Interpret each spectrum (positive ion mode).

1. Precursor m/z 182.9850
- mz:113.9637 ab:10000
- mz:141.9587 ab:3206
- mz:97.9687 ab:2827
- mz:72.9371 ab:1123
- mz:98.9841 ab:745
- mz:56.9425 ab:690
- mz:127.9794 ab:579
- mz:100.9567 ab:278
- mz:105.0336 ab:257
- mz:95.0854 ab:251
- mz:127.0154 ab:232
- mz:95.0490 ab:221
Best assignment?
Reads as inorganic or metal-containing ion. Confidence 0.80. It comes off at 9.3 min.

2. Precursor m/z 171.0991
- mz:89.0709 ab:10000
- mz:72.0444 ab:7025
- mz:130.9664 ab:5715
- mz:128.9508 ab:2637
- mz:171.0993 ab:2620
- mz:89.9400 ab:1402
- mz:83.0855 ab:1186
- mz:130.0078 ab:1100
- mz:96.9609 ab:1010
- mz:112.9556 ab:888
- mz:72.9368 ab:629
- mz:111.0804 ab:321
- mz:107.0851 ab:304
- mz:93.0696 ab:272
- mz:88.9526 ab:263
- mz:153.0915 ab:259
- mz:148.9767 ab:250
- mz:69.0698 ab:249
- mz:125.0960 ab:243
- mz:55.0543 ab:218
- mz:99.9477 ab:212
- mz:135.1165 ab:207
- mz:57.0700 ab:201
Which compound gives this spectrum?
The ion is C7H16NaO3+. This ion alone may not settle the call. Much of the strong signal is not assigned to this ion. It comes off at 9.3 min.

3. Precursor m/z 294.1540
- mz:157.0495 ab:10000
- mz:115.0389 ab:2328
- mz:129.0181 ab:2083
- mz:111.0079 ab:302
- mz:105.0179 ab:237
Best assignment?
Likely Triethyl citrate, CCOC(=O)CC(O)(CC(=O)OCC)C(=O)OCC (C12H20O7, [M+NH4]+). Likely class: Carboxylic acids and derivatives. Confidence 0.88. It comes off at 9.2 min.
Peaks: 157.0495: C7H9O4+; 129.0181: C5H5O4+; 115.0389: C5H7O3+
Chance of each structure for C12H20O7 [M+NH4]+: 88% Triethyl citrate, CCOC(=O)CC(O)(CC(=O)OCC)C(=O)OCC; 12% none of these

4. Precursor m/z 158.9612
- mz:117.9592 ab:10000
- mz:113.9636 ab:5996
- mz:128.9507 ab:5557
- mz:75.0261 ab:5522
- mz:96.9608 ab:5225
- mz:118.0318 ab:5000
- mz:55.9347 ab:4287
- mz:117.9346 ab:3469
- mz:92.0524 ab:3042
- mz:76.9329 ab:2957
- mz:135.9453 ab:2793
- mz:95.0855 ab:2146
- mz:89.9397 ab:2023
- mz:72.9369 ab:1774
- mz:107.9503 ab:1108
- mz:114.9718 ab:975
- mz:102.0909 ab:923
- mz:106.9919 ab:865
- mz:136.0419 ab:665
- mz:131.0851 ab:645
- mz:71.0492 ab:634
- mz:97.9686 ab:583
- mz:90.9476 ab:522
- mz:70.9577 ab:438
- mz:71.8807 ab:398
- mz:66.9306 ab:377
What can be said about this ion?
Reads as inorganic or metal-containing ion. Confidence 0.80. It comes off at 9.2 min.

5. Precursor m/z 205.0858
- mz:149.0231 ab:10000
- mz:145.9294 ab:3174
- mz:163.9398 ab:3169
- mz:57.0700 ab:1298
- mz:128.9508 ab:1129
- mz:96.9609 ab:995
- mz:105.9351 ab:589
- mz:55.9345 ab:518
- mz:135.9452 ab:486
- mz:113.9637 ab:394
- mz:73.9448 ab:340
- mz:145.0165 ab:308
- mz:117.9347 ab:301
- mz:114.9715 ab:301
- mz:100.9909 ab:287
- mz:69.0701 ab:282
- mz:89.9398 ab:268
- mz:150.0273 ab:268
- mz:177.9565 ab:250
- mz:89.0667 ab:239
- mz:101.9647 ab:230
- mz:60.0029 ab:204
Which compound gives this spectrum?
[M+H-H2O]+ of C12H14O4; best candidate, uncertain: Monobutyl phthalate, CCCCOC(=O)c1ccccc1C(=O)O. Likely class: Benzene and substituted derivatives. Confidence 0.59. It comes off at 9.2 min.
Peaks: 149.0231: C8H5O3+; 57.0700: C4H9+
Chance of each structure for C12H14O4 [M+H-H2O]+: 59% Monobutyl phthalate, CCCCOC(=O)c1ccccc1C(=O)O; 41% none of these

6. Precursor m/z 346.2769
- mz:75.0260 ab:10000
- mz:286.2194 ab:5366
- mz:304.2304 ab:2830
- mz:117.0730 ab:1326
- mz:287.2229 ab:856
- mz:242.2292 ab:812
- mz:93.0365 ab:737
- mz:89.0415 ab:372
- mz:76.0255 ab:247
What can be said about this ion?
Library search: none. Candidate ion formulas, none certain: C19H40NO2S+, score 0.66. Top candidate: [M+H]+ of C19H39NO2S. If C19H40NO2S+: fragment formulas: 304.2304 C16H34NO2S+, 286.2194 C16H32NOS+, 117.0730 C6H13S+, 93.0365 C3H9OS+, 75.0260 C3H7S+. Precursor loses C3H6 to 304.2304. It comes off at 9.3 min.

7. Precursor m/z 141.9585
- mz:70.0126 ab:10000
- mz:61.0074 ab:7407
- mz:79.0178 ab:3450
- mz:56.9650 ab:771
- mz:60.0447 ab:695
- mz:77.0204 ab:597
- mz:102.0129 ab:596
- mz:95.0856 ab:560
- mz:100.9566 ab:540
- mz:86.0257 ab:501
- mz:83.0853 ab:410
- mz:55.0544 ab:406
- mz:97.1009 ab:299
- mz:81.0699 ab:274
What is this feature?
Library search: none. Formula: undetermined. It comes off at 9.2 min.

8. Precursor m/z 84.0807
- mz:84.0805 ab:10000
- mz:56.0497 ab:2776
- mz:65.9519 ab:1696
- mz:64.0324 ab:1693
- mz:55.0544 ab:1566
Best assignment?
C5H10N+; most likely C5H9N as [M+H]+. No structure assigned. Confidence 0.84. It comes off at 9.3 min.
Peaks: 84.0805: C5H10N+ precursor; 56.0497: C3H6N+; 55.0544: C4H7+
Chance of each structure for C5H9N [M+H]+: 37% Pentanenitrile, CCCCC#N; 20% 2-methyl-1-azabicyclo[1.1.1]pentane, CC1C2CN1C2; 6% 3-propyl-2H-azirine, CCCC1=NC1; 37% none of these

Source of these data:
Listed for the study as a whole: Aspergillaceae sp., Meruliaceae sp.
Acquired on: Q Exactive Plus
Method: reverse phase LC-MS/MS, Q Exactive Plus
Material: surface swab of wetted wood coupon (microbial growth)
Extract: ethanol swab extract
Dataset: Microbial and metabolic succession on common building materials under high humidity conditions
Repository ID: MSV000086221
